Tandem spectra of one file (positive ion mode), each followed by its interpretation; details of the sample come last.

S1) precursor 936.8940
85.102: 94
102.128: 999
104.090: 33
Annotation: Low-mass fragments fit 102.128 C6H16N+, 85.102 C6H13+. Formula: undetermined. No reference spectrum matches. tR 1013 s. Energy setting: 25.

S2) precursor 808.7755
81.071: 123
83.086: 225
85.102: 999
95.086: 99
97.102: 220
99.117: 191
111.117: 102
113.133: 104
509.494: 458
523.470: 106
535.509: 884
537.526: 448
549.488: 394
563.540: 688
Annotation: Best ion formula, uncertain: C51H102NO5+. tR 1005 s. Energy setting: 25.
Fragment ions: m/z 81.071 C6H9+ | m/z 83.086 C6H11+ | m/z 85.102 C6H13+ | m/z 95.086 C7H11+ | m/z 97.102 C7H13+ | m/z 99.117 C7H15+ | m/z 111.117 C8H15+ | m/z 113.133 C8H17+ | m/z 509.494 C33H65O3+ | m/z 537.526 C35H69O3+

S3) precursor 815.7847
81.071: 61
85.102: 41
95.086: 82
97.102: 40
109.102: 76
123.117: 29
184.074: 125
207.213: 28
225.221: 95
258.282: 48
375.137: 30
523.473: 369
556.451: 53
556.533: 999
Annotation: Low-mass fragments fit 109.102 C8H13+, 95.086 C7H11+, 81.071 C6H9+. Formula: undetermined. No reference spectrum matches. tR 969 s. Energy setting: 25.

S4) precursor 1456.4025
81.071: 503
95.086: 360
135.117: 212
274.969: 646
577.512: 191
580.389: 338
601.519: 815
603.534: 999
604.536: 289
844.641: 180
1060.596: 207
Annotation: Low-mass fragments fit 135.117 C10H15+, 95.086 C7H11+, 81.071 C6H9+. Formula: undetermined. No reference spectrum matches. tR 972 s. Energy setting: 25.

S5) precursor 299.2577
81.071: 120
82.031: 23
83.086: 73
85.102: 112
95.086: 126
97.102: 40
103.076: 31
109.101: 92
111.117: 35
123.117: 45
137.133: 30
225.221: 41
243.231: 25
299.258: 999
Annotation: A weak lead: MG 15:0, C18H36O4, [M+H-H2O]+. (p = 0.62). tR 977 s. Energy setting: 25.
Fragment ions: m/z 81.071 C6H9+ | m/z 83.086 C6H11+ | m/z 85.102 C6H13+ | m/z 95.086 C7H11+ | m/z 97.102 C7H13+ | m/z 103.076 C5H11O2+ | m/z 109.101 C8H13+ | m/z 111.117 C8H15+ | m/z 123.117 C9H15+ | m/z 137.133 C10H17+ | m/z 299.258 C18H35O3+ (precursor)

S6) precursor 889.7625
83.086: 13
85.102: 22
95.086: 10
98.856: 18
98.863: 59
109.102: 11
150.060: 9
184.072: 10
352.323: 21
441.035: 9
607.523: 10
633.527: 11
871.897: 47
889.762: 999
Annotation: The ion is C57H102NaO5+. Another ion of the same compound would help confirm this. tR 1001 s. Energy setting: 25.

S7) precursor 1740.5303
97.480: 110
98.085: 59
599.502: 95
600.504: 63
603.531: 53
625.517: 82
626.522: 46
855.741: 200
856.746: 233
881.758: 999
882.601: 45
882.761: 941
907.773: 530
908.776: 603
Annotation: Best ion formula, uncertain: C110H204NaO12+. Another ion of the same compound would help confirm this. Much of the strong signal is not assigned to this ion. tR 997 s. Energy setting: 25.

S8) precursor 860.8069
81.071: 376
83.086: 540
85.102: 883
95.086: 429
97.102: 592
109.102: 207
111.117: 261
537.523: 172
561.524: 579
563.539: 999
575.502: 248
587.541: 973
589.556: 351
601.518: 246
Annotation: The ion is C55H106NO5+. Likely class: Glycerolipids. (p = 0.97). tR 1007 s. Energy setting: 25.
Fragment ions: m/z 81.071 C6H9+ | m/z 83.086 C6H11+ | m/z 85.102 C6H13+ | m/z 95.086 C7H11+ | m/z 97.102 C7H13+ | m/z 109.102 C8H13+ | m/z 111.117 C8H15+ | m/z 587.541 C39H71O3+

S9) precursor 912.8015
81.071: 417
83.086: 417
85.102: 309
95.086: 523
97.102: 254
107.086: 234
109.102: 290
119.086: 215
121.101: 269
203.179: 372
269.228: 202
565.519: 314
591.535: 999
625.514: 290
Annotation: The ion is C58H106NO6+. Likely class: Glycerolipids. (p = 0.99). tR 985 s. Energy setting: 25.
Fragment ions: m/z 81.071 C6H9+ | m/z 83.086 C6H11+ | m/z 85.102 C6H13+ | m/z 95.086 C7H11+ | m/z 97.102 C7H13+ | m/z 107.086 C8H11+ | m/z 109.102 C8H13+ | m/z 119.086 C9H11+ | m/z 121.101 C9H13+ | m/z 269.228 C20H29+

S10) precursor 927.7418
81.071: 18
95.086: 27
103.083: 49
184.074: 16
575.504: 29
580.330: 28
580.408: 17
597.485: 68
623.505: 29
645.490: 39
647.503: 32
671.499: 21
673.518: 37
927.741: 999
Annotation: The ion is C59H100NaO6+. Likely class: Glycerolipids. (p = 0.92). tR 954 s. Energy setting: 25.
Fragment ions: m/z 81.071 C6H9+ | m/z 95.086 C7H11+ | m/z 184.074 C9H12O4+• | m/z 647.503 C41H68NaO4+ | m/z 673.518 C43H70NaO4+ | m/z 927.741 C59H100NaO6+ (precursor)

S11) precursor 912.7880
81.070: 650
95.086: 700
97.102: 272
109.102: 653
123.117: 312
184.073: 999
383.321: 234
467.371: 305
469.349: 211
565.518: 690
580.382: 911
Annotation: Low-mass fragments fit 123.117 C9H15+, 109.102 C8H13+, 97.102 C7H13+, 95.086 C7H11+, 81.070 C6H9+. Formula: undetermined. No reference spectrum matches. tR 952 s. Energy setting: 25.

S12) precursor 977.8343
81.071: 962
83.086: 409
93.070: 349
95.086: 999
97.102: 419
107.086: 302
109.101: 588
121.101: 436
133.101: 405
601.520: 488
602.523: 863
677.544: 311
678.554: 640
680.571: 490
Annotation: Best ion formula, uncertain: C63H110NO6+. tR 974 s. Energy setting: 25.

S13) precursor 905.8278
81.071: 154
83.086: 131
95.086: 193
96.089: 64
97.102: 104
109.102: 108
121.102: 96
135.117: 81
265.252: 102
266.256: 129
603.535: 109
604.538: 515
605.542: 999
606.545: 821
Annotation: Best ion formula, uncertain: C56H109N2O6+. Another ion of the same compound would help confirm this. (p = 0.84). tR 996 s. Energy setting: 25.
Fragment ions: m/z 81.071 C6H9+ | m/z 83.086 C6H11+ | m/z 95.086 C7H11+ | m/z 97.102 C7H13+ | m/z 109.102 C8H13+ | m/z 121.102 C9H13+ | m/z 135.117 C10H15+ | m/z 603.535 C34H71N2O6+ | m/z 605.542 C38H71NO4+•

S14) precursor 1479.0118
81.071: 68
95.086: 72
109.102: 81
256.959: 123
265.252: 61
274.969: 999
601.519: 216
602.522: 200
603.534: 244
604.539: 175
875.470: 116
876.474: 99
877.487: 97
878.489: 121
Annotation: A weak lead: CL 72:5, C81H148O17P2, [M+Na]+. What was isolated is the M+1 isotope of that ion. (p = 0.54). tR 958 s. Energy setting: 25.

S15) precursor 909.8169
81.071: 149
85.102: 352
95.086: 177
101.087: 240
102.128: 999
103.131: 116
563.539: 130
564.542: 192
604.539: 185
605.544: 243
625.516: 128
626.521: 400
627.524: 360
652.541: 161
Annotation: Low-mass fragments fit 102.128 C6H16N+, 95.086 C7H11+, 85.102 C6H13+, 81.071 C6H9+. Formula: undetermined. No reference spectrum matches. tR 994 s. Energy setting: 25.

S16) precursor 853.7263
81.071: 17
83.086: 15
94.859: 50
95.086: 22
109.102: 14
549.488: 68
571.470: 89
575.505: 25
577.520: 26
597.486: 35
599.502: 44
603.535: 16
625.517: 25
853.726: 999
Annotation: The ion is C53H98NaO6+. Likely class: Glycerolipids. (p = 0.96). tR 978 s. Energy setting: 25.
Fragment ions: m/z 81.071 C6H9+ | m/z 83.086 C6H11+ | m/z 95.086 C7H11+ | m/z 109.102 C8H13+ | m/z 549.488 C33H66NaO4+ | m/z 577.520 C35H70NaO4+ | m/z 597.486 C37H66NaO4+ | m/z 599.502 C37H68NaO4+ | m/z 603.535 C37H72NaO4+ | m/z 853.726 C53H98NaO6+ (precursor)

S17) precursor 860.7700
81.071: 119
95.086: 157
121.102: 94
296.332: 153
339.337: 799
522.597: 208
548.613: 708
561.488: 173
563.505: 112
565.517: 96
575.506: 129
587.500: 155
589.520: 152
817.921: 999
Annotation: The ion is C54H102NO6+. The spectrum may be mixed. tR 975 s. Energy setting: 25.

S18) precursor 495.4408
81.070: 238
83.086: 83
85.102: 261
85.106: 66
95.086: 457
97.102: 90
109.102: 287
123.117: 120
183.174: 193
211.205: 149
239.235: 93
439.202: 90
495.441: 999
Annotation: Best ion formula, uncertain: C31H59O4+. (p = 0.80). tR 956 s. Energy setting: 25.
Fragment ions: m/z 81.070 C6H9+ | m/z 83.086 C6H11+ | m/z 85.102 C6H13+ | m/z 95.086 C7H11+ | m/z 97.102 C7H13+ | m/z 109.102 C8H13+ | m/z 123.117 C9H15+ | m/z 183.174 C12H23O+ | m/z 495.441 C31H59O4+ (precursor)

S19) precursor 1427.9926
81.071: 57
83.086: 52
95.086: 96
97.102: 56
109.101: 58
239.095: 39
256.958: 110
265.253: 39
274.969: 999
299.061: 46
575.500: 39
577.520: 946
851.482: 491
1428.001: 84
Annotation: Best ion formula, uncertain: C77H146NaO17P2+. Another ion of the same compound would help confirm this. Much of the strong signal is not assigned to this ion. tR 966 s. Energy setting: 25.

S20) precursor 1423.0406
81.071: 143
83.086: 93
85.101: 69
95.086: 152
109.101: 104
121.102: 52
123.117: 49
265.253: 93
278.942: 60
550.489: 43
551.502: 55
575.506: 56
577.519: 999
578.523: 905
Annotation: The ion is C77H150NO17P2+. Much of the strong signal is not assigned to this ion. tR 966 s. Energy setting: 25.

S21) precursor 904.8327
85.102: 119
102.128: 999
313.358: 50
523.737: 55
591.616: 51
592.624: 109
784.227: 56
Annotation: Best ion formula, uncertain: C57H110NO6+. (p = 0.87). tR 958 s. Energy setting: 25.
Fragment ions: m/z 85.102 C6H13+

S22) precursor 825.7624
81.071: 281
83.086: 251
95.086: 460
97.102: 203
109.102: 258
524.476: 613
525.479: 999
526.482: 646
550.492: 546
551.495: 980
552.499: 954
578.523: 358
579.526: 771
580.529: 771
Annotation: Low-mass fragments fit 109.102 C8H13+, 97.102 C7H13+, 95.086 C7H11+, 83.086 C6H11+, 81.071 C6H9+. Formula: undetermined. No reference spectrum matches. tR 977 s. Energy setting: 25.

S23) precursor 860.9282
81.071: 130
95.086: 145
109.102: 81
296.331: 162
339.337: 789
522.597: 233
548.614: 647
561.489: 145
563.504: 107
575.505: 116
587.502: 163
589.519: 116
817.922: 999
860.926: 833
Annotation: Low-mass fragments fit 109.102 C8H13+, 95.086 C7H11+, 81.071 C6H9+. Formula: undetermined. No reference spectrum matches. tR 975 s. Energy setting: 25.

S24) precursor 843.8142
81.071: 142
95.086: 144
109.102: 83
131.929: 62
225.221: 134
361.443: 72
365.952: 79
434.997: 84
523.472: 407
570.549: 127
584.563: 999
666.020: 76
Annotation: Low-mass fragments fit 109.102 C8H13+, 95.086 C7H11+, 81.071 C6H9+. Formula: undetermined. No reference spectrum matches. tR 979 s. Energy setting: 25.

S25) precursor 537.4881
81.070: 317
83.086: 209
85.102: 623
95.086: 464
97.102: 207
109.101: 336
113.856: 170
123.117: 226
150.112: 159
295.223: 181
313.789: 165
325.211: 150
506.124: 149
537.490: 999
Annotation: Ranked ion formulas (unconfirmed): C34H65O4+ 0.77. Under C34H65O4+: assigned ions: 123.117 C9H15+, 109.101 C8H13+, 97.102 C7H13+, 95.086 C7H11+, 85.102 C6H13+, 83.086 C6H11+, 81.070 C6H9+. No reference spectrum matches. tR 990 s. Energy setting: 25.

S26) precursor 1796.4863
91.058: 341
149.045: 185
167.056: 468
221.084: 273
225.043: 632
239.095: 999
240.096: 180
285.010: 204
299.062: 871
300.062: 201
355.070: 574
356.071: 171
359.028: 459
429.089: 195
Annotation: Likely siloxane background ion. (p = 0.95). tR 1009 s. Energy setting: 25.

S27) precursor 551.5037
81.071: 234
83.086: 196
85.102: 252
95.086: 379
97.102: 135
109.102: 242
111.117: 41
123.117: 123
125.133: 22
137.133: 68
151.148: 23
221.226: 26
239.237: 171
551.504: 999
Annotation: Best ion formula, uncertain: C35H67O4+. Likely class: Glycerolipids. (p = 0.70). tR 995 s. Energy setting: 25.
Fragment ions: m/z 81.071 C6H9+ | m/z 83.086 C6H11+ | m/z 85.102 C6H13+ | m/z 95.086 C7H11+ | m/z 97.102 C7H13+ | m/z 109.102 C8H13+ | m/z 111.117 C8H15+ | m/z 123.117 C9H15+ | m/z 125.133 C9H17+ | m/z 137.133 C10H17+ | m/z 151.148 C11H19+ | m/z 551.504 C35H67O4+ (precursor)

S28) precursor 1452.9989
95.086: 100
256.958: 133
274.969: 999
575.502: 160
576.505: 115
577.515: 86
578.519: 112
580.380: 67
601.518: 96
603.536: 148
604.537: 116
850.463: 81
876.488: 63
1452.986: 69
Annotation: A weak lead: CL 70:4, C79H146O17P2, [M+Na]+. What was isolated is the M+1 isotope of that ion. (p = 0.53). tR 955 s. Energy setting: 25.

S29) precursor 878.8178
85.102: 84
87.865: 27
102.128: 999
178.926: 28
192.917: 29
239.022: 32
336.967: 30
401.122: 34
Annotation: Best ion formula, uncertain: C55H108NO6+. (p = 0.72). tR 957 s. Energy setting: 25.
Fragment ions: m/z 85.102 C6H13+

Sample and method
Acquired on: Thermo Q Exactive Orbitrap
This injection: method: positive ion mode; run type: pooled QC; chromatography: Reversed phase; ACQUITY UPLC CSH C18 (150 x 2.1mm,1.7um); material: Renal cancer cells (RCC4); sample source: Renal cancer cells (RCC4) Factor Value[Ion
Data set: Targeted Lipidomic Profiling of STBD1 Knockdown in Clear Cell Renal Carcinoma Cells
